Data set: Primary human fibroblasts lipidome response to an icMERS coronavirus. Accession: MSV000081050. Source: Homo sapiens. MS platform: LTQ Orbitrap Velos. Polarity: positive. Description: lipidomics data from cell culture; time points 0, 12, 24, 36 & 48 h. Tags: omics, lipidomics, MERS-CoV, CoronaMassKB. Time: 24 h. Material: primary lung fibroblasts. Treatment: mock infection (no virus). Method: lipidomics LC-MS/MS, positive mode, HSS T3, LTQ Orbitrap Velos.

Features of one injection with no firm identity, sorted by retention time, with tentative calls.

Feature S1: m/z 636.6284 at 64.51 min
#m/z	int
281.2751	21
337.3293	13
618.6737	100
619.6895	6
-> Ion formula probably C41H82NO3+. Much of the strong signal is not assigned to this ion.

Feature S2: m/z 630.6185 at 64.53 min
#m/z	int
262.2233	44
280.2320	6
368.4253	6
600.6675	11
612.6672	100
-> Ion formula probably C42H80NO2+. This scan alone may not settle the call. Much of the strong signal is not assigned to this ion.

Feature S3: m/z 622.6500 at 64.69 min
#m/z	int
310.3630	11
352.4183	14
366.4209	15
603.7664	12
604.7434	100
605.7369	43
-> Reads as inorganic or metal-containing ion. This scan alone may not settle the call.

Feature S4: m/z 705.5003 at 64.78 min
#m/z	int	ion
184.0735	10
327.0780	26	C18H16O4P+
453.2189	68	C27H34O4P+
579.3600	100	C36H52O4P+
705.5007	73	precursor
-> Ion formula probably C45H70O4P+. This scan alone may not settle the call.
Chance of each structure for C45H69O4P [M+H]+: tris(4-nonylphenyl) phosphate, CCCCCCCCCc1ccc(OP(=O)(Oc2ccc(CCCCCCCCC)cc2)Oc2ccc(CCCCCCCCC)cc2)cc1 0.05; tris(2-nonylphenyl) phosphate, CCCCCCCCCc1ccccc1OP(=O)(Oc1ccccc1CCCCCCCCC)Oc1ccccc1CCCCCCCCC 0.05; something else 0.90

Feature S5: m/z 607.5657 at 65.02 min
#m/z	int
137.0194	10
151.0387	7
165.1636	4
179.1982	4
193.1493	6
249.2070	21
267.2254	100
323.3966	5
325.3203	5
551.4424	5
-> Ion formula C39H75O4+; adduct and structure open. This scan alone may not settle the call. Much of the strong signal is not assigned to this ion.

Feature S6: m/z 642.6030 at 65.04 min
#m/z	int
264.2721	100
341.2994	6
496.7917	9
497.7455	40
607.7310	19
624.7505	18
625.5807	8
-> Ion formula probably C39H80NO5+. Much of the strong signal is not assigned to this ion.

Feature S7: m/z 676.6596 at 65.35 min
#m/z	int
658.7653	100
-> Ion formula C44H86NO3+; adduct and structure open. This scan alone may not settle the call. Much of the strong signal is not assigned to this ion.

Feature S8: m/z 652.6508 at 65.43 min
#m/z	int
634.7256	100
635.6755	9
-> Reads as inorganic or metal-containing ion.

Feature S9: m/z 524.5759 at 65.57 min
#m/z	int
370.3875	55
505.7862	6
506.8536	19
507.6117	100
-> Ion formula probably C35H74NO+. This scan alone may not settle the call. Much of the strong signal is not assigned to this ion.

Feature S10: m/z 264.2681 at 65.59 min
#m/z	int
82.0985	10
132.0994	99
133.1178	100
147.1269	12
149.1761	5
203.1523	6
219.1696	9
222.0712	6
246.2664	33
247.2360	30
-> Ion formula probably C18H34N+. May be an in-source fragment. Much of the strong signal is not assigned to this ion.

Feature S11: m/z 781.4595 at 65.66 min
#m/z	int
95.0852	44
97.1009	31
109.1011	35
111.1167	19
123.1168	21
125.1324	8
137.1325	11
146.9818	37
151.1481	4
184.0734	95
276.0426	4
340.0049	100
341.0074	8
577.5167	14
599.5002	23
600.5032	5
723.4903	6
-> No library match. Formula: undetermined. By mass alone: 137.1325 C10H17+, 125.1324 C9H17+, 123.1168 C9H15+, 111.1167 C8H15+, 109.1011 C8H13+, 97.1009 C7H13+, 95.0852 C7H11+.

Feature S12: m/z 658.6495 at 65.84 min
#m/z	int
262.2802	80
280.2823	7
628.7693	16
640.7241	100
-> Ion formula C44H84NO2+; adduct and structure open. This scan alone may not settle the call. Much of the strong signal is not assigned to this ion.

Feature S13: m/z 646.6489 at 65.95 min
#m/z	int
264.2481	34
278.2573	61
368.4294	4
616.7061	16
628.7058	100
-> Ion formula C43H84NO2+; adduct and structure open. This scan alone may not settle the call. Much of the strong signal is not assigned to this ion.

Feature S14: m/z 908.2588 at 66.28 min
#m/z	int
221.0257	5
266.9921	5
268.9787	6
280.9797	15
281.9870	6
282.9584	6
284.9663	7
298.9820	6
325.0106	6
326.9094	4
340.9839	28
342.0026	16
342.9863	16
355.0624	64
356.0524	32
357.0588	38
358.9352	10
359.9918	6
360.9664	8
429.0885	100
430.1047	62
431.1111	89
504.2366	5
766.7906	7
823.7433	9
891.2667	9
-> Reads as siloxane background ion. This scan alone may not settle the call.

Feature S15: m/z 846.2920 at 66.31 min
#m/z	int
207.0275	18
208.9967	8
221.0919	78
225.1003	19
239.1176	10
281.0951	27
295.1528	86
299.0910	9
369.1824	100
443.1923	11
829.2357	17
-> Reads as siloxane background ion. This scan alone may not settle the call.

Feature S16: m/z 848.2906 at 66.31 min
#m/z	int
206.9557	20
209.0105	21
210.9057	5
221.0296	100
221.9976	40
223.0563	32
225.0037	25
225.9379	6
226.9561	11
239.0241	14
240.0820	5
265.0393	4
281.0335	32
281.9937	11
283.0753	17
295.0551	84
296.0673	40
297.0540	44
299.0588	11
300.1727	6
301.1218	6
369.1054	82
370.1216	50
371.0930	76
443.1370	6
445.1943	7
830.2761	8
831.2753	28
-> Reads as siloxane background ion. This scan alone may not settle the call.
